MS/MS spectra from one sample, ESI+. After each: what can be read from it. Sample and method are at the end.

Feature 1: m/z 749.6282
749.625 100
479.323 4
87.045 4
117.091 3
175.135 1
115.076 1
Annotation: Small ions: 87.045 C4H7O2+. Ranked ion formulas (unconfirmed): C41H85N2O9+ 0.11. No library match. It comes off at 440 s.

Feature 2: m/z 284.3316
284.330 100 precursor
186.221 25 C12H28N+ (loss of C7H14)
187.228 4
99.082 3
102.129 2 C6H16N+ (loss of C13H26)
172.208 1
80.949 1
198.223 1
200.241 1
Annotation: Best ion formula, uncertain: C19H42N+. It comes off at 443 s.

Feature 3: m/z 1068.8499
283.263 100 C18H35O2+
311.294 97 C20H39O2+
312.297 22
284.266 20
95.086 3
1068.851 3 precursor
89.060 3
81.070 2
Annotation: Likely CCCCCCCCCCCCCCCCCC(=O)OCCOCCOCCOCCOCCOCCOCCOCCOCCOCCOCCOCCOC(=O)CCCCCCCCCCCCCCC or a close isomer (C58H114O15, [M+NH4]+). It comes off at 443 s.
Possible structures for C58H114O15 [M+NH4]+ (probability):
  CCCCCCCCCCCCCCCCCC(=O)OCCOCCOCCOCCOCCOCCOCCOCCOCCOCCOCCOCCOC(=O)CCCCCCCCCCCCCCC, p=74%
  none of these, p=26%

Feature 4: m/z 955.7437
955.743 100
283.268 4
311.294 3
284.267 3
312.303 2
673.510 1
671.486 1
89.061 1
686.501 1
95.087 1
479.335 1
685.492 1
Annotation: Small ions: 95.087 C7H11+, 89.061 C4H9O2+. No confident formula. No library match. It comes off at 445 s.

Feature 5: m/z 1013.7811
1013.783 100
729.511 3 C38H74NaO11+
117.091 2 C6H13O2+
730.517 2
312.297 1
313.300 1
311.294 1 C20H39O2+
175.133 1 C9H19O3+
115.077 1 C6H11O2+
1011.777 1
173.155 1 C10H21O2+
87.045 1 C4H7O2+
Annotation: Best ion formula, uncertain: C56H110NaO13+. It comes off at 446 s.
Possible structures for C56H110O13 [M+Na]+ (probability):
  CCCCCCCCCCCCCCCCCC(=O)OCCOCCOCCOCCOCCOCCOCCOCCOCCOCCOC(=O)CCCCCCCCCCCCCCCCC, p=46%
  none of these, p=54%

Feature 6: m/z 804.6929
283.263 100 C18H35O2+
311.294 97 C20H39O2+
312.297 22
284.266 20
804.692 3 precursor
200.237 3
95.086 2
Annotation: Likely CCCCCCCCCCCCCCCCCC(=O)OCCOCCOCCOCCOCCOCCOC(=O)CCCCCCCCCCCCCCC or a close isomer (C46H90O9, [M+NH4]+). It comes off at 446 s.
Possible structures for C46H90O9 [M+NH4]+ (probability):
  CCCCCCCCCCCCCCCCCC(=O)OCCOCCOCCOCCOCCOCCOC(=O)CCCCCCCCCCCCCCC, p=73%
  none of these, p=27%

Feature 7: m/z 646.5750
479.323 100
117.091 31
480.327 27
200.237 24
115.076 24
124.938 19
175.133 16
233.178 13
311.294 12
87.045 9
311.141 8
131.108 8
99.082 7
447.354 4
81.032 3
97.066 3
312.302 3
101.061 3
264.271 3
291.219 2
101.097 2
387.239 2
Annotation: Small ions: 99.082 C6H11O+, 87.045 C4H7O2+. No confident formula. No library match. It comes off at 446 s.

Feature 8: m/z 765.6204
765.621 100 precursor
311.294 1 C20H39O2+
312.297 1
481.349 1 C26H50NaO6+
509.380 1 C28H54NaO6+
Annotation: Likely CCCCCCCCCCCCCCCCCC(=O)OCCOCCOCCOCCOCCOC(=O)CCCCCCCCCCCCCCC or a close isomer (C44H86O8, [M+Na]+). Likely class: Glycerolipids. This ion alone may not settle the call. It comes off at 447 s.

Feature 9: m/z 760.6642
311.294 100 C20H39O2+
283.263 93 C18H35O2+
312.297 20
284.266 19
Annotation: Likely CCCCCCCCCCCCCCCCCC(=O)OCCOCCOCCOCCOCCOC(=O)CCCCCCCCCCCCCCC or a close isomer (C44H86O8, [M+NH4]+). Likely class: Glycerolipids. It comes off at 447 s.
Possible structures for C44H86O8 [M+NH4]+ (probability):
  CCCCCCCCCCCCCCCCCC(=O)OCCOCCOCCOCCOCCOC(=O)CCCCCCCCCCCCCCC, p=78%
  none of these, p=22%

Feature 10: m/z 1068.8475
283.263 100 C18H35O2+
311.294 94 C20H39O2+
312.297 20
284.266 19
1068.848 3 precursor
89.060 2
95.086 2
Annotation: Likely CCCCCCCCCCCCCCCCCC(=O)OCCOCCOCCOCCOCCOCCOCCOCCOCCOCCOCCOCCOC(=O)CCCCCCCCCCCCCCC or a close isomer (C58H114O15, [M+NH4]+). It comes off at 449 s.
Possible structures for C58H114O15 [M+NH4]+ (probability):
  CCCCCCCCCCCCCCCCCC(=O)OCCOCCOCCOCCOCCOCCOCCOCCOCCOCCOCCOCCOC(=O)CCCCCCCCCCCCCCC, p=74%
  none of these, p=26%

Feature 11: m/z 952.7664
283.263 100 C18H35O2+
284.266 19
311.294 17 C20H39O2+
255.231 11 C16H31O2+
312.297 6
297.278 4 C19H37O2+
298.282 3
952.772 3 precursor
Annotation: C52H106NO13+; most likely C52H102O13 as [M+NH4]+. No structure assigned. Likely class: Glycerolipids. It comes off at 449 s.
Possible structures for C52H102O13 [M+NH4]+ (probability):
  CCCCCCCCCCCCCCCC(=O)OCCOCCOCCOCCOCCOCCOCCOCCOCCOCCOC(=O)CCCCCCCCCCCCCCC, p=45%
  CCCCCCCCCCCCCCCCCC(=O)OCCOCCOCCOCCOCCOCCOCCOCCOCCOCCOC(=O)CCCCCCCCCCCCC (in silico), p=6%
  none of these, p=49%

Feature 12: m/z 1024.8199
311.294 100 C20H39O2+
283.263 84 C18H35O2+
312.297 29
284.266 18
309.278 5 C20H37O2+
1024.820 4 precursor
313.300 3
95.086 3
89.060 3
85.102 2
83.086 2
81.070 2
Annotation: Best ion formula, uncertain: C56H114NO14+. It comes off at 450 s.
Possible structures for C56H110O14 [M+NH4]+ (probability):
  CCCCCCCCCCCCCCCCCC(=O)OCCOCCOCCOCCOCCOCCOCCOCCOCCOCCOCCOC(=O)CCCCCCCCCCCCCCC, p=53%
  none of these, p=47%

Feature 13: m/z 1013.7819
1013.782 100 precursor
729.511 3 C38H74NaO11+
730.513 2
312.297 1
311.294 1 C20H39O2+
313.300 1
Annotation: Best ion formula, uncertain: C56H110NaO13+. It comes off at 451 s.
Possible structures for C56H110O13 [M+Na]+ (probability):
  CCCCCCCCCCCCCCCCCC(=O)OCCOCCOCCOCCOCCOCCOCCOCCOCCOCCOC(=O)CCCCCCCCCCCCCCCCC, p=46%
  none of these, p=54%

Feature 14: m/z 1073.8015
1073.803 100 precursor
789.528 2
311.294 2 C20H39O2+
817.575 1
284.271 1
479.332 1
312.300 1
790.547 1
Annotation: Best ion formula, uncertain: C58H114NaO15+. It comes off at 452 s.

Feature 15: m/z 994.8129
311.294 100 C20H39O2+
297.278 90 C19H37O2+
283.263 32 C18H35O2+
312.297 19
298.282 19
325.310 7 C21H41O2+
255.231 7 C16H31O2+
994.812 3 precursor
95.086 3
89.060 3
Annotation: Best ion formula, uncertain: C55H112NO13+. It comes off at 452 s.
Possible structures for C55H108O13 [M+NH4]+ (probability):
  CCCCCCCCCCCCCCCCCC(=O)OCCOCCOCCOCCOCCOCCOCCOCCOCCOCCOC(=O)CCCCCCCCCCCCCCCC (in silico), p=22%
  none of these, p=78%

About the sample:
Acquired on: Q Exactive
Run type: blank
Title: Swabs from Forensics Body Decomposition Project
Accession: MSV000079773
